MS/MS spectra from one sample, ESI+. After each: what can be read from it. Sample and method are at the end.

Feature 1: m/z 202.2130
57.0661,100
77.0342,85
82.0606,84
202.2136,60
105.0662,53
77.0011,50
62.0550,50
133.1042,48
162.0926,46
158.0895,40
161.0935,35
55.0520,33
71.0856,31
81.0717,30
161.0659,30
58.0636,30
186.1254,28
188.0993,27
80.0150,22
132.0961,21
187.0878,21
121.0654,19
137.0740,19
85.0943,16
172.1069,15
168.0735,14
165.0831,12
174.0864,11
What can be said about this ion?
Fragments with one fitting formula: 58.0636 C3H8N+. Formula: undetermined. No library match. RT 1.7 min.

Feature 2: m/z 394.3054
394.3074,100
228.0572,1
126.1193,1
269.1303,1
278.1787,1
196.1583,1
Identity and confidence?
Best ion formula, uncertain: C27H40NO+. This scan alone may not settle the call. RT 1.9 min.

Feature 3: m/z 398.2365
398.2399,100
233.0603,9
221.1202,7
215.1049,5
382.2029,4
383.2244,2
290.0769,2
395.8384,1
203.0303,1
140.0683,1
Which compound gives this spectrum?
Best ion formula, uncertain: C21H33N3NaO3+. This ion alone may not settle the call. RT 2.1 min.

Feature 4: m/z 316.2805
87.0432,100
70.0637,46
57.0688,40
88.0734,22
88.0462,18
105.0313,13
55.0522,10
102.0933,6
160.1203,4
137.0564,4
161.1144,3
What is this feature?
Ion formula C18H38NO3+; adduct and structure open. This scan alone may not settle the call. Estimated probability 0.94. RT 2.1 min.

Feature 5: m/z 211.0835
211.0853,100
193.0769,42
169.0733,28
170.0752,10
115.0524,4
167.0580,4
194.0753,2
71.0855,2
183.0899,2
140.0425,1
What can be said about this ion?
Losses from the precursor: C2H2O to 169.0733. [M+H]+ of C13H10N2O, probably 1-acetyl beta carboline, CC(=O)c1nccc2c1[nH]c1ccccc12. This scan alone may not settle the call. Estimated probability 0.81. RT 2.0 min.
Ranked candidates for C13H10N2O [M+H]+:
1-acetyl beta carboline, CC(=O)c1nccc2c1[nH]c1ccccc12 0.81
not listed 0.19

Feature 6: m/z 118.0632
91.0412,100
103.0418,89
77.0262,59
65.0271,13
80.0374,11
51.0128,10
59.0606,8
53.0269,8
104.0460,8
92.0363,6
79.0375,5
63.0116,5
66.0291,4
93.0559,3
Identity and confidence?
Fragments with one fitting formula: 59.0606 C2H7N2+. Formula: undetermined. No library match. RT 1.5 min.

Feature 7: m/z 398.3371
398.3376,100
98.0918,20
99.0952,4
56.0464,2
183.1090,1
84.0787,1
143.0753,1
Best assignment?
Ion formula C27H44NO+; adduct and structure open. This scan alone may not settle the call. RT 1.9 min.

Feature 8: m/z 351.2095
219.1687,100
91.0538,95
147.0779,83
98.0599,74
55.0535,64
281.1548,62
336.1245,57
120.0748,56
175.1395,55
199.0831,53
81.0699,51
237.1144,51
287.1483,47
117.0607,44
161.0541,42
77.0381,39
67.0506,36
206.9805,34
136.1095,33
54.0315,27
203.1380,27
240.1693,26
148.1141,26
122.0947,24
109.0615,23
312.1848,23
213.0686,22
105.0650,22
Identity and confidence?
Losses from the precursor: C5H8O4 to 219.1687. Fragments with one fitting formula: 81.0699 C6H9+, 55.0535 C4H7+. Formula: undetermined. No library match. RT 2.1 min.

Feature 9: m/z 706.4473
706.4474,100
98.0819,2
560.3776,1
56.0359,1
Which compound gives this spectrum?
Best ion formula, uncertain: C39H64NO10+. This scan alone may not settle the call. RT 1.4 min.

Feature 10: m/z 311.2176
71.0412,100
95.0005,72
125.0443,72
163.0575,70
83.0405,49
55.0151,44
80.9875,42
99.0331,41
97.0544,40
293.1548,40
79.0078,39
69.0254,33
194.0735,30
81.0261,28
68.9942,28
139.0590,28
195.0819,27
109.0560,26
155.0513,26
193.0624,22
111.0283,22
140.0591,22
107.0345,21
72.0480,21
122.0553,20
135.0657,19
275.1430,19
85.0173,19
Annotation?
Best ion formula, uncertain: C18H31O4+. This scan alone may not settle the call. Some main peaks are unassigned, so the spectrum may be mixed. RT 2.0 min.

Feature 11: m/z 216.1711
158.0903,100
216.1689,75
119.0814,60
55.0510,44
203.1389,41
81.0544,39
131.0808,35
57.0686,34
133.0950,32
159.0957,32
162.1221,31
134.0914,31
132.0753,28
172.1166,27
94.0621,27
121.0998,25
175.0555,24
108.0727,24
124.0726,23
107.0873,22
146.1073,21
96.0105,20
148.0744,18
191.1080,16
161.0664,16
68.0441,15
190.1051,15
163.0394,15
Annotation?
Fragments with one fitting formula: 162.1221 C6H16N3O2+, 57.0686 C4H9+. Formula: undetermined. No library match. RT 1.9 min.

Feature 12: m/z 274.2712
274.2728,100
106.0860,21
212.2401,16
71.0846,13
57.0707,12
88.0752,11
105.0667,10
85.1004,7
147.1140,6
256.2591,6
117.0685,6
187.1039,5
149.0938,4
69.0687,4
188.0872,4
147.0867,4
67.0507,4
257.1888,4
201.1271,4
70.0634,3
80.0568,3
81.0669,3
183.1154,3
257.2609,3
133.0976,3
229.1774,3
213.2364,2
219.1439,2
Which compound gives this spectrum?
Losses from the precursor: H2O to 256.2591. Fragments: 106.0860 C4H12NO2+, 71.0846 C5H11+. [M+H]+ of C16H35NO2; a weak lead is Lauryldiethanolamine, CCCCCCCCCCCCN(CCO)CCO or something close to it. RT 2.0 min.

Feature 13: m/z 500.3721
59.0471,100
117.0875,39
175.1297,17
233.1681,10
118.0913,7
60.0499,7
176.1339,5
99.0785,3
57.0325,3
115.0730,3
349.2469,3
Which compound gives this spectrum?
Best ion formula, uncertain: C24H54NO9+. This scan alone may not settle the call. Some main peaks are unassigned, so the spectrum may be mixed. RT 1.8 min.

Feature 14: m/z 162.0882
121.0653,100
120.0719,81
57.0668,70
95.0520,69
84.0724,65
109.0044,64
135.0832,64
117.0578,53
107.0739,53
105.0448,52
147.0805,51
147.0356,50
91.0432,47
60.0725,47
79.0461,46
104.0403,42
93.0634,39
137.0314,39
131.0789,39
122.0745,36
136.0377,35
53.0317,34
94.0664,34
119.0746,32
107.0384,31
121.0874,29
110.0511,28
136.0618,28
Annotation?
Fragments with one fitting formula: 94.0664 C6H8N+. Formula: undetermined. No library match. RT 1.7 min.

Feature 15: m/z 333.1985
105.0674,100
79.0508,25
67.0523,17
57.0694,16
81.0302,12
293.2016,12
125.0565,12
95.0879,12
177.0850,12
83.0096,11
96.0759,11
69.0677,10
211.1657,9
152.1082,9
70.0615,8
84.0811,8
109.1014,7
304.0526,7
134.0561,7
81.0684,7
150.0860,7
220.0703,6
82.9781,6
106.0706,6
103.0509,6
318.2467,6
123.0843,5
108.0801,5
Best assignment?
Fragments with one fitting formula: 109.1014 C8H13+, 84.0811 C5H10N+, 57.0694 C4H9+. Formula: undetermined. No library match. RT 2.1 min.

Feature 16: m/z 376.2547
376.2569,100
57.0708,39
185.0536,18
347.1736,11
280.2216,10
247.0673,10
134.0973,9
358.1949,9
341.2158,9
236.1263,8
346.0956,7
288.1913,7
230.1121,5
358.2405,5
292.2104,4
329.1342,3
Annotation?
Losses from the precursor: H2O + NH3 to 341.2158. Best ion formula, uncertain: C21H34N3O3+. This scan alone may not settle the call. RT 2.1 min.

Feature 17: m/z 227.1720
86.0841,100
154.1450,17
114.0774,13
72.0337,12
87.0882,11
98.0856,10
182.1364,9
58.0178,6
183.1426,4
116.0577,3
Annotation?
Best ion formula, uncertain: C12H23N2O2+. This scan alone may not settle the call. Estimated probability 0.69. RT 1.5 min.

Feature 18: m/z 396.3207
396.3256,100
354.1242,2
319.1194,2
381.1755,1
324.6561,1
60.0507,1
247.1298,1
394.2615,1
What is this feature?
Best ion formula, uncertain: C27H42NO+. This scan alone may not settle the call. RT 2.0 min.

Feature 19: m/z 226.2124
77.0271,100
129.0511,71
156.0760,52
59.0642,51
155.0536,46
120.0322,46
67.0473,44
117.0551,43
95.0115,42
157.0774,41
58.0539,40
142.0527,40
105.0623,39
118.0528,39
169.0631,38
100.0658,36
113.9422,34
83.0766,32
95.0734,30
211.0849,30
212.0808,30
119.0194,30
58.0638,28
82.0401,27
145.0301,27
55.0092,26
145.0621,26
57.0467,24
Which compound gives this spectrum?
Formula: undetermined. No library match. RT 1.8 min.

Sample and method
Sample origin: Antarctic bacteria
Mass spectrometer: Agilent QTOF
Treatment: sodium nitroprusside (SNP)
Dataset: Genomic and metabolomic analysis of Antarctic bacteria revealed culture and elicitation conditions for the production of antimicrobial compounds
